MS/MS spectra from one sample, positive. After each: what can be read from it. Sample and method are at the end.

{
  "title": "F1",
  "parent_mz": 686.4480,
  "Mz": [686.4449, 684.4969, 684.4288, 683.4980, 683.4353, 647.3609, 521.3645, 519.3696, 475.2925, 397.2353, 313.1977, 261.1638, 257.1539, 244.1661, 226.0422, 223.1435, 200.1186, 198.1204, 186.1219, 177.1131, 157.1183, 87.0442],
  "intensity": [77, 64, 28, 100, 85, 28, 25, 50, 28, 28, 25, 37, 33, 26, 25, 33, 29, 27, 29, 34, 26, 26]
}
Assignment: By mass alone: 87.0442 C4H7O2+. Retention 629 s.

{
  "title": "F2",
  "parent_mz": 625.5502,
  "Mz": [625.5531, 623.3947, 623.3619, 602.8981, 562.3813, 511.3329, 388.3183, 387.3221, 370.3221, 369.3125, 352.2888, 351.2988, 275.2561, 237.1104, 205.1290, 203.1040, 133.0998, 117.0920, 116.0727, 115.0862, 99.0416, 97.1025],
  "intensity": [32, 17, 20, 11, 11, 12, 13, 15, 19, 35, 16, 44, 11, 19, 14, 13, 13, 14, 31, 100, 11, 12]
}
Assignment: Best ion formula, uncertain: C37H73N2O5+. Class: Carboxylic acids and derivatives. Retention 554 s.
Possible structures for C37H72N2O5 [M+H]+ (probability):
17% CCCCCCCCCCCCCCCC(=O)OC(CCCCCCCCCCCCC)CC(=O)NC(CCCN)C(=O)O
13% CCCCCCCCCCCCCCCC(=O)OC(CCCCCCCC)CCCCCCC(=O)NC(CCCN)C(=O)O
4% CCCCCCCCCCCCCCCC(=O)OC(CCCCCCCCCCCCCC)C(=O)NC(CCCN)C(=O)O
66% other
Peak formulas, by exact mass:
115.0862: C5H11N2O+
133.0998: C10H13+
237.1104: C13H17O4+
275.2561: C16H35O3+
351.2988: C21H39N2O2+
369.3125: C21H41N2O3+
387.3221: C21H43N2O4+
625.5531: precursor

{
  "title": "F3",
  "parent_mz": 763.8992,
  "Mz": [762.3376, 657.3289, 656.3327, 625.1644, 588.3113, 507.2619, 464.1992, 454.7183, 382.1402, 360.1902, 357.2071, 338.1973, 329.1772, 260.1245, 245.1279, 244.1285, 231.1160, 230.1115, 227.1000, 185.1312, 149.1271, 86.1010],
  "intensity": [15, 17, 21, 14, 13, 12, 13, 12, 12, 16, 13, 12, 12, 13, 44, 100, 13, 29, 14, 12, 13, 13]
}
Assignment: By mass alone: 149.1271 C6H17N2O2+. Retention 256 s.

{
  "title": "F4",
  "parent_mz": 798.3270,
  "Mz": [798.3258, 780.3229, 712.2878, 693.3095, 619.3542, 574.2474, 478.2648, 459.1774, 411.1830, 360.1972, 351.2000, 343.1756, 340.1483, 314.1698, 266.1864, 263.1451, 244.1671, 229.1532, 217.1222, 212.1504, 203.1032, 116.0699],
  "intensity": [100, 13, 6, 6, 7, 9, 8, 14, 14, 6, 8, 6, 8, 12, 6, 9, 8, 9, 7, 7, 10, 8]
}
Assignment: Best ion formula, uncertain: C35H49N7NaO13+. Another ion of the same compound would help confirm this. Retention 214 s.
Peak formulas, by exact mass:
116.0699: C5H10NO2+
212.1504: C9H18N5O+
217.1222: C14H17O2+
798.3258: precursor

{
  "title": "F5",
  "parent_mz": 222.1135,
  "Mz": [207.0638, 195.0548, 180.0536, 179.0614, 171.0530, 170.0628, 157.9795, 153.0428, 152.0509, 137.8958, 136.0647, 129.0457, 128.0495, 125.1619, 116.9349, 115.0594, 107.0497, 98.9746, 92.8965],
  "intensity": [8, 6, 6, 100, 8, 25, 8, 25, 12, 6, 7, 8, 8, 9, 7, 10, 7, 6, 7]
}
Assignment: By mass alone: 107.0497 C7H7O+. Retention 297 s.

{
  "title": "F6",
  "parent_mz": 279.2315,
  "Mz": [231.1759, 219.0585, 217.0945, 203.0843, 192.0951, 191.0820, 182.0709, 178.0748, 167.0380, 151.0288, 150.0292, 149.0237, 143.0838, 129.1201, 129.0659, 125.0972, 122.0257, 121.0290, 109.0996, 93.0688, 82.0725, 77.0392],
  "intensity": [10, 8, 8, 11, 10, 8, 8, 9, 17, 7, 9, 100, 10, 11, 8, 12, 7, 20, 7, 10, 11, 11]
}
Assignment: By mass alone: 77.0392 C6H5+. Retention 446 s.

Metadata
Source: Pseudomonas aeruginosa
Acquired on: maXis
Preparation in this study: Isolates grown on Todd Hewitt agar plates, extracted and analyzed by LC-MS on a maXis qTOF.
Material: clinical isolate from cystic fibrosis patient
Medium: Todd Hewitt agar
Study: CF Strains Todd Hewitt Agar
